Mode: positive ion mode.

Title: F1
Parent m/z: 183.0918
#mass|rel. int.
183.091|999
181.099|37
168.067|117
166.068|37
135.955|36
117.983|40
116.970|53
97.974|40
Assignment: Tentative composition C12H11N2+. This scan alone may not settle the call. Retention 12.9 min.

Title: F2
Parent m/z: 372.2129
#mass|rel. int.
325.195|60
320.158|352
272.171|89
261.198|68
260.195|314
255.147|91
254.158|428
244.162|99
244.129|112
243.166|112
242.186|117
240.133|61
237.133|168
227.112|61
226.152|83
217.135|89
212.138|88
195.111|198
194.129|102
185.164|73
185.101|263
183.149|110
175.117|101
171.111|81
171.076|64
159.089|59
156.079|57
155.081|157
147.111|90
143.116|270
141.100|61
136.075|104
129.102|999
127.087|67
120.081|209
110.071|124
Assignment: By mass alone: 171.076 C7H11N2O3+, 136.075 C8H10NO+, 127.087 C6H11N2O+, 120.081 C8H10N+, 110.071 C5H8N3+. Retention 3.9 min.

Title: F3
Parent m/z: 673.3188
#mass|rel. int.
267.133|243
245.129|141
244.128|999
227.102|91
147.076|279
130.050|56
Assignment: By mass alone: 147.076 C5H11N2O3+, 130.050 C5H8NO3+. Retention 5.6 min.

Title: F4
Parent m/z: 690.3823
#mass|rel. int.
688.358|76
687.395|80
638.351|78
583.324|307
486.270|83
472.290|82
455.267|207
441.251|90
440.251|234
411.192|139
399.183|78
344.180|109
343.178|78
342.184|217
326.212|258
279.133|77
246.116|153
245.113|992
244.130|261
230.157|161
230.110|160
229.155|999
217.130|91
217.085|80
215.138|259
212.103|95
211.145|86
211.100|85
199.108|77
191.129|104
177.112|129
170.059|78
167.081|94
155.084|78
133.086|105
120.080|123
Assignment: By mass alone: 133.086 C6H13O3+, 120.080 C8H10N+. Retention 6.5 min.

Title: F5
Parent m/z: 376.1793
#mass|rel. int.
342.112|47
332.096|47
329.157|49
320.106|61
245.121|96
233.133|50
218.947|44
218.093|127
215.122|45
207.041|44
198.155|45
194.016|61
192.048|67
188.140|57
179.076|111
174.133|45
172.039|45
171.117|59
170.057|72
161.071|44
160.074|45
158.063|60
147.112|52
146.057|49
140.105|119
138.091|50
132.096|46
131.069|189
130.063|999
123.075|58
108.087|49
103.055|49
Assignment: By mass alone: 171.117 C13H15+, 138.091 C8H12NO+. Retention 7.8 min.

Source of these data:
Species: Cutibacterium acnes
Acquired on: maXis
Preparation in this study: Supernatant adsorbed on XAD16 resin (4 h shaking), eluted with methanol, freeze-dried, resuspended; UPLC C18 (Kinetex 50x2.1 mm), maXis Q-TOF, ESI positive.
Setting: anaerobic culture
Medium: BHI liquid medium
Method: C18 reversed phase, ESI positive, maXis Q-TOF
Strain: KPA171202
Treatment: monoculture
Material: culture supernatant XAD16 extract
Data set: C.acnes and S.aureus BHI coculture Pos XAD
